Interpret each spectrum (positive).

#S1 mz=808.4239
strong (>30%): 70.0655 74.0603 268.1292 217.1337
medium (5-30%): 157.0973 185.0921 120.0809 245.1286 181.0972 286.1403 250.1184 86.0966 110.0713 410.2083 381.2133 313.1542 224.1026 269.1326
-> Small ions: 157.0973 C7H13N2O2+, 120.0809 C8H10N+, 110.0713 C5H8N3+, 86.0966 C5H12N+, 74.0603 C3H8NO+, 70.0655 C4H8N+. RT 3.3 min.

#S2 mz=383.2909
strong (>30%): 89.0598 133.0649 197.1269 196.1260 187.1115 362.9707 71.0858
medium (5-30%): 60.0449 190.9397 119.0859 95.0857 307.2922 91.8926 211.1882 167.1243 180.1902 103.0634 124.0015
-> Small ions: 119.0859 C9H11+, 95.0857 C7H11+, 89.0598 C4H9O2+, 71.0858 C5H11+, 60.0449 C2H6NO+. RT 5.8 min.

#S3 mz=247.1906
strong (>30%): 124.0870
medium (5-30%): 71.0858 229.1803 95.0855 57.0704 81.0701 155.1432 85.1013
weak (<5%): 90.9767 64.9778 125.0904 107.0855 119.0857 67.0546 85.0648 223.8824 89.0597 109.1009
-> Ion formula C13H27O4+; adduct and structure open. RT 4.5 min.

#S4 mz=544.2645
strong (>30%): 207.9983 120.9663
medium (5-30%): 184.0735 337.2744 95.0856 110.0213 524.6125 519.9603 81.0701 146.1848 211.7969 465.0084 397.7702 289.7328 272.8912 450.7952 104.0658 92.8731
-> Probably LPS 18:2, C24H44NO9P, as [M+Na]+. This ion alone may not settle the call. RT 4.8 min.
Fragment ions: 337.2744 C21H37O3+; 207.9983 C3H8NNaO6P+; 110.0213 C3H5NNaO2+; 95.0856 C7H11+; 81.0701 C6H9+

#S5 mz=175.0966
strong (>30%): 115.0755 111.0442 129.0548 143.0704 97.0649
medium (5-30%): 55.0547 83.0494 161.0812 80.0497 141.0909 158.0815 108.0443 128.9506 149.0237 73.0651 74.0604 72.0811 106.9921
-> Tentatively Dimethyl adipate, COC(=O)CCCCC(=O)OC (C8H14O4, [M+H]+). RT 3.0 min.
Possible structures for C8H14O4 [M+H]+ (probability): Dimethyl adipate, COC(=O)CCCCC(=O)OC 60%; 1,4-dimethoxybut-2-en-1-yl acetate, COCC=CC(OC)OC(C)=O 6%; Suberic acid, O=C(O)CCCCCCC(=O)O 3%; something else 31%
Fragment ions: 161.0812 C7H13O4+ loss of CH2; 143.0704 C7H11O3+ loss of CH4O; 129.0548 C6H9O3+ loss of C2H6O; 115.0755 C6H11O2+ loss of C2H4O2; 111.0442 C6H7O2+ loss of C2H8O2; 97.0649 C6H9O+ loss of C2H6O3; 83.0494 C5H7O+ loss of C3H8O3; 73.0651 C4H9O+; 55.0547 C4H7+

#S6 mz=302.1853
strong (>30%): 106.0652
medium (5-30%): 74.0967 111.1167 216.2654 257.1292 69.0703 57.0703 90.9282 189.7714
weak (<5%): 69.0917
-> Small ions: 111.1167 C8H15+, 106.0652 C7H8N+, 74.0967 C4H12N+, 69.0703 C5H9+, 57.0703 C4H9+. RT 3.3 min.

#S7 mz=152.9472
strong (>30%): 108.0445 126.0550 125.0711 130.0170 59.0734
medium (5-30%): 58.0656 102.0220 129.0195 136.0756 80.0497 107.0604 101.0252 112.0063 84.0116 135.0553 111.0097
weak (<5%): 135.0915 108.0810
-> Unknown. RT 4.9 min.

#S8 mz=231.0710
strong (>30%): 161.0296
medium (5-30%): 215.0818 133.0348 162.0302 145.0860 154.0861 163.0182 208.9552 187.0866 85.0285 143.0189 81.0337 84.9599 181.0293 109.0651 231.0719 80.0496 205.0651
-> Unknown. RT 1.1 min.

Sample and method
Sample origin: Homo sapiens
MS platform: Q Exactive
Study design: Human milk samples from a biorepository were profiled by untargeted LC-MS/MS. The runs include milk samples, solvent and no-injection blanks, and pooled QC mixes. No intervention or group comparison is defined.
Material: human milk
MassIVE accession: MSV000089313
